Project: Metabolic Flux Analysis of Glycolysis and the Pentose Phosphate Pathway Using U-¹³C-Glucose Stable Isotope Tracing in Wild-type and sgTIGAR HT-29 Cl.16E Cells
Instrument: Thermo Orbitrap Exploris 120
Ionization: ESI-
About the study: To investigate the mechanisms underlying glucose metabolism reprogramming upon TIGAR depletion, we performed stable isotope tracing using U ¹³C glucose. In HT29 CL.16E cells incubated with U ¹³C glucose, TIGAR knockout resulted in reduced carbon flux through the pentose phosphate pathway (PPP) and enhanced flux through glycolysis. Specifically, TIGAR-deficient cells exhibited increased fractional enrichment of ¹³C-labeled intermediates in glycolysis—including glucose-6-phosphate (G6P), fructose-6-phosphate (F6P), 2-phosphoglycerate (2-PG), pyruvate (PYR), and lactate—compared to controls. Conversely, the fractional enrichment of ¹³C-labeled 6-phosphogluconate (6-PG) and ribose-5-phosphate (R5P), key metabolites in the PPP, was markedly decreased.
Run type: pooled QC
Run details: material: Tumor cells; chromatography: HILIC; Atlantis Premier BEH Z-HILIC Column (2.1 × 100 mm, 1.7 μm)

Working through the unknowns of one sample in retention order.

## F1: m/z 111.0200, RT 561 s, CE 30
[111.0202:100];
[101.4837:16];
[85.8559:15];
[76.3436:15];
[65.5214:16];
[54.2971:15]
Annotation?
Composition C4H3N2O2-; not identified further. This ion alone may not settle the call.

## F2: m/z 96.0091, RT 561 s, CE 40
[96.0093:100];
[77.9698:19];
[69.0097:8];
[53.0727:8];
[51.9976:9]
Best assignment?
Tentative composition C4H2NO2-. The spectrum may be mixed.

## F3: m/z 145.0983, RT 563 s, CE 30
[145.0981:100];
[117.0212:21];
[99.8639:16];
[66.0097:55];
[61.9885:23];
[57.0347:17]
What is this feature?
Tentative composition C6H13N2O2-. The spectrum may be mixed.

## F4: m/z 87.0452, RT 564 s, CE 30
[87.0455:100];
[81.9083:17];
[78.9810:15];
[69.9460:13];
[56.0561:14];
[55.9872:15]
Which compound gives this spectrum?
Tentative composition C4H7O2-.

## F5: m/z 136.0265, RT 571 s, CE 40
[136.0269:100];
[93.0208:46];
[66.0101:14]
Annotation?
C4H2N5O-; most likely C4H3N5O as [M-H]-. No structure assigned. (p = 0.99)

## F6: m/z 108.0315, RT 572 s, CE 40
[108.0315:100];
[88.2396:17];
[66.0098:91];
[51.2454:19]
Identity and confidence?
Composition C3H2N5-; not identified further. Possibly formed in the source. (p = 0.91)

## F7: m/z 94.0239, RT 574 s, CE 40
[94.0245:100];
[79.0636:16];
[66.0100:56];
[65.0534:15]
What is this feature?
C3HN4-; most likely C3H2N4 as [M-H]-. No structure assigned. The selected precursor is its M+1 isotope peak. (p = 0.90) The spectrum may be mixed.

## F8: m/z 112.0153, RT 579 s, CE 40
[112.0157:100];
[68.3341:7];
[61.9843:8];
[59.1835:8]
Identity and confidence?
Composition C3H2N3O2-; not identified further. A better scan would help confirm this.

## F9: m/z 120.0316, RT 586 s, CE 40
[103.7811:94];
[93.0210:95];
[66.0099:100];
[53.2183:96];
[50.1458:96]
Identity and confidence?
C4H2N5-; most likely C4H3N5 as [M-H]-. No structure assigned. Much of the strong signal is not assigned to this ion.

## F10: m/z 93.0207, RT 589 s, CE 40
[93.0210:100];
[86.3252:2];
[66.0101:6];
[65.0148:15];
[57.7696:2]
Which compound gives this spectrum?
C3HN4-; most likely C3H2N4 as [M-H]-. No structure assigned.

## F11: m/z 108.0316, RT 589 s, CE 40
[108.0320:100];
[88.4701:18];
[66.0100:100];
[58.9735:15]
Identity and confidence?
C3H2N5-; most likely C3H3N5 as [M-H]-. No structure assigned. A better scan would help confirm this. (p = 0.86)

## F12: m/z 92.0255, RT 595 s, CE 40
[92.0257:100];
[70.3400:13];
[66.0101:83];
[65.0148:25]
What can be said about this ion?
C4H2N3-; most likely C4H3N3 as [M-H]-. No structure assigned. (p = 0.97) The spectrum may be mixed.
Assigned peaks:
92.0257: C4H2N3- (precursor)
65.0148: C3HN2- loss of HCN

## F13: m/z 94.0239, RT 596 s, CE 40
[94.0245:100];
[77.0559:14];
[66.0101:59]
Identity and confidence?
C3HN4-; most likely C3H2N4 as [M-H]-. No structure assigned. The selected precursor is its M+1 isotope peak. (p = 0.88) The spectrum may be mixed.
